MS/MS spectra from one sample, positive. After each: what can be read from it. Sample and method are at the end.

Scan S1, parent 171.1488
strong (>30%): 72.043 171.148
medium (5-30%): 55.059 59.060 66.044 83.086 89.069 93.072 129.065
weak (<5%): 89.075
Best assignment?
Composition C9H19N2O+; not identified further. Retention 192 s.

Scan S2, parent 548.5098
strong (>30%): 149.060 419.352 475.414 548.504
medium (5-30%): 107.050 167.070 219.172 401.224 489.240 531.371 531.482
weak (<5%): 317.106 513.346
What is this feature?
Neutral losses: NH3 to 531.482. By mass alone: 107.050 C7H7O+. No confident formula. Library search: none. Retention 596 s.

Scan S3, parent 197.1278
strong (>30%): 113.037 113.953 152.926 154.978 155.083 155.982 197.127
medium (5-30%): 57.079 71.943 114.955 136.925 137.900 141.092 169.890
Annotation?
Best ion formula, uncertain: C10H17N2O2+. This spectrum alone may not be enough to confirm it. Retention 95 s.

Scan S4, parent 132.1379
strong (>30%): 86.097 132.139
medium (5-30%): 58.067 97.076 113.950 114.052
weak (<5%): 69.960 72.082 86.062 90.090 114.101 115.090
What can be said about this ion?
Neutral losses: C2H6O to 86.097. No confident formula. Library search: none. Retention 188 s.

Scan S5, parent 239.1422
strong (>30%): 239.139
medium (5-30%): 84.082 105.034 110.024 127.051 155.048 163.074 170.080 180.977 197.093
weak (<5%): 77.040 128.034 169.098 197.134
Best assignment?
No confident formula. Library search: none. Retention 285 s.

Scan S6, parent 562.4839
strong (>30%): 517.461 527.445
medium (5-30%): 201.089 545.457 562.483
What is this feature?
Tentative formulas, best first: C35H64NO4+ (score 0.31, explains 81%). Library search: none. Retention 432 s.

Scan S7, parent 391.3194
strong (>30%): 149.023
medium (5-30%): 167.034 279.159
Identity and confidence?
Best ion formula, uncertain: C25H43O3+. This spectrum alone may not be enough to confirm it. Retention 469 s.

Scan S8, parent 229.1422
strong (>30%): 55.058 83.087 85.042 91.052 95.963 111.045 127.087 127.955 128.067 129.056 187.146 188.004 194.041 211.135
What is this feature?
Best ion formula, uncertain: C12H21O4+. This spectrum alone may not be enough to confirm it. Retention 397 s.

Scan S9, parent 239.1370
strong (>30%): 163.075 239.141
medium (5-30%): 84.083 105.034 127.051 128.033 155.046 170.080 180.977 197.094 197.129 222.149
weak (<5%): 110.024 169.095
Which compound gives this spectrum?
By mass alone: 110.024 C5H4NO2+. No confident formula. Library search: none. Retention 296 s.

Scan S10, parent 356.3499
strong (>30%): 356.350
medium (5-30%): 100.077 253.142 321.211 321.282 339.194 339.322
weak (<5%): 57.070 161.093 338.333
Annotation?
By mass alone: 57.070 C4H9+. No confident formula. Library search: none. Retention 193 s.

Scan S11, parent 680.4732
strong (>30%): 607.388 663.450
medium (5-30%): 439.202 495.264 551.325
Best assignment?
Tentative formulas, best first: C35H70NO9S+ (score 0.14, explains 60%). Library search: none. Retention 608 s.

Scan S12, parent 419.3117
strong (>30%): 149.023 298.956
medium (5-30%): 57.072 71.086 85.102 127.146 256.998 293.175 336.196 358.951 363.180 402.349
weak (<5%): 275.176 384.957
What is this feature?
By mass alone: 85.102 C6H13+, 71.086 C5H11+. No confident formula. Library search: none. Retention 577 s.

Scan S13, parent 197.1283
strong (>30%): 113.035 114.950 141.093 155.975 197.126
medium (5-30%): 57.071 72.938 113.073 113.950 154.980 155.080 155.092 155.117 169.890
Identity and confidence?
Neutral losses: C2H2O to 155.117. By mass alone: 113.035 C4H5N2O2+. No confident formula. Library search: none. Retention 405 s.

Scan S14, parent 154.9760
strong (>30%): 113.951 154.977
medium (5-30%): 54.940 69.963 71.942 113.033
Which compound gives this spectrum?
Reads as inorganic or metal-containing ion. Retention 482 s.

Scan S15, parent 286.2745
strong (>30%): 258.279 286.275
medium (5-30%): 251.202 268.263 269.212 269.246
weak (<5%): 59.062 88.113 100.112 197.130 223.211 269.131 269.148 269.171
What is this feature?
Neutral losses: H2O to 268.263, CO to 258.279. By mass alone: 100.112 C6H14N+. No confident formula. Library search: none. Retention 122 s.

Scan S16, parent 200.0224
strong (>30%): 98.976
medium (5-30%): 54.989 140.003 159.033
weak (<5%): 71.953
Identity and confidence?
Likely calcium adduct ion: CaC6H10NO4+. Retention 577 s.

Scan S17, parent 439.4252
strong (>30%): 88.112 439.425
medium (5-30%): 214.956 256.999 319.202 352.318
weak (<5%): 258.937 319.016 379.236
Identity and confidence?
By mass alone: 88.112 C5H14N+. Tentative formulas, best first: C27H55N2O2+ (score 0.08, explains 23%). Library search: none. Retention 125 s.

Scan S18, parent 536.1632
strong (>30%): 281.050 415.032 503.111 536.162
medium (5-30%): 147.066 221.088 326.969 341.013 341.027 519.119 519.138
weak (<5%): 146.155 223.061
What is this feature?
Reads as siloxane background ion. Retention 457 s.

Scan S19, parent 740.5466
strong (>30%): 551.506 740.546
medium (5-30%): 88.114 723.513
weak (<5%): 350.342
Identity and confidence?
Best ion formula, uncertain: C38H79NO10P+. Retention 347 s.

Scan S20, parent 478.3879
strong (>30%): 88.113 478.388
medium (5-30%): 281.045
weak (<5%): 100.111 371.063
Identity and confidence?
Best ion formula, uncertain: C29H52NO4+. Retention 128 s.

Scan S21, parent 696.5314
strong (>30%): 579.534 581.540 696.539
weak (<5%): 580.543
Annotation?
Tentative formulas, best first: C40H75NO6P+ (score 0.49, explains 89%). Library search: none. Retention 398 s.

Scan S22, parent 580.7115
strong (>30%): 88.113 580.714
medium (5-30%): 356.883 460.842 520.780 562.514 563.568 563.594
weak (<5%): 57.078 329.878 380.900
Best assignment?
Reads as inorganic or metal-containing ion. Retention 330 s.

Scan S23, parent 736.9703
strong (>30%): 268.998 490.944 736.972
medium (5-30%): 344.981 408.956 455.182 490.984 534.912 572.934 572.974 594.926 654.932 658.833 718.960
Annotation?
Neutral losses: H2O to 718.960. No confident formula. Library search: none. Retention 23 s.

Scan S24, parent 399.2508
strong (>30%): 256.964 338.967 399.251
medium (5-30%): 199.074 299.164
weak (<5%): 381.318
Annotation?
Best ion formula, uncertain: C18H40O7P+. Some main peaks are unassigned, so the spectrum may be mixed. Retention 146 s.

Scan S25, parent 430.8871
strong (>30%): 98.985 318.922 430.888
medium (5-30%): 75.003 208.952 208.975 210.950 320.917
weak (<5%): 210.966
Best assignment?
Reads as inorganic or metal-containing ion. Retention 42 s.

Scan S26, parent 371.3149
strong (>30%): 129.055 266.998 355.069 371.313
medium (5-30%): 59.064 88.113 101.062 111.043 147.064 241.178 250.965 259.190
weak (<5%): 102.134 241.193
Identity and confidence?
By mass alone: 129.055 C6H9O3+. No confident formula. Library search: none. Retention 574 s.

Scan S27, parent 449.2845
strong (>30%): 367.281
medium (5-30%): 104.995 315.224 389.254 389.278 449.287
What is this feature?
Tentative formulas, best first: C21H41N2O8+ (score 0.11, explains 64%). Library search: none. Retention 193 s.

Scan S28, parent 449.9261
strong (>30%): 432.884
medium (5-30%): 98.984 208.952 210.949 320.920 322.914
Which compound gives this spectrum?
Reads as inorganic or metal-containing ion. Retention 48 s.

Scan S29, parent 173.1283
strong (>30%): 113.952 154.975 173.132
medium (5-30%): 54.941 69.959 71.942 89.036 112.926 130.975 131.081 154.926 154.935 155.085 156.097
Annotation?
Neutral losses: C3H6 to 131.081. By mass alone: 131.081 C5H11N2O2+. No confident formula. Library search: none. Retention 102 s.

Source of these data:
Source given for the study: Homo sapiens
Title: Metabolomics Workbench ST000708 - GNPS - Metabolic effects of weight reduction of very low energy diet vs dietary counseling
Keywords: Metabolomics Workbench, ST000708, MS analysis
